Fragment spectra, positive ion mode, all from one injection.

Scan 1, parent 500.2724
dominant (> 40 %): 173.0928 [C7H13N2O3+], 229.1199 | intermediate (10–40 %): 86.0958 [C5H12N+], 110.0715 [C5H8N3+], 201.1261 [C12H15N3+•], 328.1937, 449.2159 [C22H31N3O7+•], 463.8335, 497.7101, 498.2229, 500.2705 [C22H38N5O8+ precursor] | minor (≤ 10 %): 102.0592, 135.0857, 168.0729, 169.0843, 230.1187, 330.0002, 334.1460, 337.1461, 365.0757, 448.2758, 497.6779
Call: Likely formula C22H37N5O8 ([M+H]+, ion C22H38N5O8+). This scan alone may not settle the call. Estimated probability 0.92. Retention 3.0 min.

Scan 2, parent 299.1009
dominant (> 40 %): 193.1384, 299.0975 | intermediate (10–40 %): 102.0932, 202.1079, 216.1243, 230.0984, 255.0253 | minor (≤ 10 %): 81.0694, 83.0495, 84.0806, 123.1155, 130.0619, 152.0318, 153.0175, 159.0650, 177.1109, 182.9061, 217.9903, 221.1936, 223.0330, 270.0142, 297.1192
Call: Fragments with one fitting formula: 84.0806 C5H10N+, 83.0495 C5H7O+, 81.0694 C6H9+. No confident formula. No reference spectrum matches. Retention 3.0 min.

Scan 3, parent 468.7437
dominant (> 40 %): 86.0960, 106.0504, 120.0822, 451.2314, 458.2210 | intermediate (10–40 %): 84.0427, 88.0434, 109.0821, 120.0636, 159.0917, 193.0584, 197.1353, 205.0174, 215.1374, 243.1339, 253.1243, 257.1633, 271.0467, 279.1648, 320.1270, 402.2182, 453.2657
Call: Fragments with one fitting formula: 159.0917 C10H11N2+, 106.0504 C3H8NO3+, 86.0960 C5H12N+. No confident formula. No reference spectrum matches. Retention 3.0 min.

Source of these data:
Source: Homo sapiens
Acquired on: maXis 4G
Study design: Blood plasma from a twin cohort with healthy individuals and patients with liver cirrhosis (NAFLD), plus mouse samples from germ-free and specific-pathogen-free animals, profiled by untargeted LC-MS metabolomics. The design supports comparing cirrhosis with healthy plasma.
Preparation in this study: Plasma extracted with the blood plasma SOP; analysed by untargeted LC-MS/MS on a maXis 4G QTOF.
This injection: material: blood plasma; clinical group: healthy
Title: Nobel twin study blood plasma
Repository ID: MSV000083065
